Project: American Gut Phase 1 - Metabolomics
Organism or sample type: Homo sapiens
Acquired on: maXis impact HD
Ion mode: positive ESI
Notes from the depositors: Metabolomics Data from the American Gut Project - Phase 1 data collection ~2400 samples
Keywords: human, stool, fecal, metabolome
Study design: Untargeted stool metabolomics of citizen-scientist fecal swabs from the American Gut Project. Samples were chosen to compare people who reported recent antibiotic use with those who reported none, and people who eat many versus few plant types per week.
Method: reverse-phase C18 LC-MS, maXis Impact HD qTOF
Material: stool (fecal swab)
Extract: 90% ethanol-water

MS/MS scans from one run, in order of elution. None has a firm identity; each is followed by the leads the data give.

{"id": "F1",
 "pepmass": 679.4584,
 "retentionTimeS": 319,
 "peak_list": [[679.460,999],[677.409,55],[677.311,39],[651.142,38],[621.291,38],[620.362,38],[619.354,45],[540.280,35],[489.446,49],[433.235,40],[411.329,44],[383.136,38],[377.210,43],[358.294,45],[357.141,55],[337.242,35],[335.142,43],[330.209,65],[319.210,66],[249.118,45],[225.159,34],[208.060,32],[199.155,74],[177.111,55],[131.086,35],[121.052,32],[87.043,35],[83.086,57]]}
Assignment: Tentative composition C33H68NaO12+. Another ion of the same compound would help confirm this.

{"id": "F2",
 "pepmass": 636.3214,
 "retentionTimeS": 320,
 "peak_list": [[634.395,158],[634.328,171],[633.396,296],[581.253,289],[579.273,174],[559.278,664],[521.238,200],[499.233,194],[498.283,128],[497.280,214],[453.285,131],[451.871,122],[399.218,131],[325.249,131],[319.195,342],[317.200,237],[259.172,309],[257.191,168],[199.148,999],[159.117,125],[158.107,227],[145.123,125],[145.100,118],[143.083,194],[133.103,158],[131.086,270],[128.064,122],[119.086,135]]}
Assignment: Low-mass fragments fit 159.117 C12H15+, 145.123 C8H17O2+, 131.086 C10H11+.

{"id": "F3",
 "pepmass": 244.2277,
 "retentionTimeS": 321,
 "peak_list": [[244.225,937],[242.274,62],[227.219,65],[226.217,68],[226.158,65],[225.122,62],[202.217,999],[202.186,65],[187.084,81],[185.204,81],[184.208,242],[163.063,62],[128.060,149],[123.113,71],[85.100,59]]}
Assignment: Tentative composition C14H30NO2+.
Assigned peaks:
85.100 C6H13+
202.217 C12H28NO+
226.217 C14H28NO+
244.225 precursor

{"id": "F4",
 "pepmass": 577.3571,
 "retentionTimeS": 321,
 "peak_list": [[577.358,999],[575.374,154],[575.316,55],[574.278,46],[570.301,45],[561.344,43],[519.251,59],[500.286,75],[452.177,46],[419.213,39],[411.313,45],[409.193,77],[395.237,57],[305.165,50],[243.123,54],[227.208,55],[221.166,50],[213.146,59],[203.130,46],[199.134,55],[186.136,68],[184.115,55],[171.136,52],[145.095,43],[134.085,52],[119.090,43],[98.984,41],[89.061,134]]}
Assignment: Unassigned.

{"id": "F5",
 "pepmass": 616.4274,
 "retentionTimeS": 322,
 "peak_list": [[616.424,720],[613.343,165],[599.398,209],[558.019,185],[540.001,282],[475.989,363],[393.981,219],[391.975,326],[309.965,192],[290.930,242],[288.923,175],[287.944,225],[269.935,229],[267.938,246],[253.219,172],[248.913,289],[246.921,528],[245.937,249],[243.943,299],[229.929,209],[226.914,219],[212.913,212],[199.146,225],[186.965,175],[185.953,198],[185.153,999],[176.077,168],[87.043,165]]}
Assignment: Neutral losses: NH3 to 599.398. Low-mass fragments fit 87.043 C4H7O2+.

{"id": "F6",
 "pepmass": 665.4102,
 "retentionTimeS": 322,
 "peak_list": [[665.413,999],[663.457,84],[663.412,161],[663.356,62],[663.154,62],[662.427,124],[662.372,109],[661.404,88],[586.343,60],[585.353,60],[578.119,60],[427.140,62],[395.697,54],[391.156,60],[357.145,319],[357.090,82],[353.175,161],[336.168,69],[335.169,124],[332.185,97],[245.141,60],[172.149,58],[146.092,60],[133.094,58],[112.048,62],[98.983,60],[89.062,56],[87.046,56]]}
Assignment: Low-mass fragments fit 146.092 C5H12N3O2+.

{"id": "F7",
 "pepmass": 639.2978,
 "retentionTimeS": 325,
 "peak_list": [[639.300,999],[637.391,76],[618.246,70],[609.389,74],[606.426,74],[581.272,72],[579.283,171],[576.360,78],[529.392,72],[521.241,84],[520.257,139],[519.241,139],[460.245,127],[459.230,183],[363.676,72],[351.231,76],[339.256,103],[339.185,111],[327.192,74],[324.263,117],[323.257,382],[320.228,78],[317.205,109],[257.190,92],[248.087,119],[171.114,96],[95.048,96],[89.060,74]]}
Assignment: Tentative composition C30H48NaO13+. This scan alone may not settle the call.

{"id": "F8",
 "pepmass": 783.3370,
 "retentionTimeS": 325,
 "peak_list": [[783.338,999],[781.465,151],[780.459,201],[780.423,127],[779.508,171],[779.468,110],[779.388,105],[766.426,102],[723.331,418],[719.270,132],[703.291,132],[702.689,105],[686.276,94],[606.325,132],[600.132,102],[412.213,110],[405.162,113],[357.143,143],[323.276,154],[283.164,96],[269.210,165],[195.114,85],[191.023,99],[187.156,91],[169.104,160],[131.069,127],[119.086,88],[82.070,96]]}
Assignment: Tentative composition C36H56NaO17+. This scan alone may not settle the call.
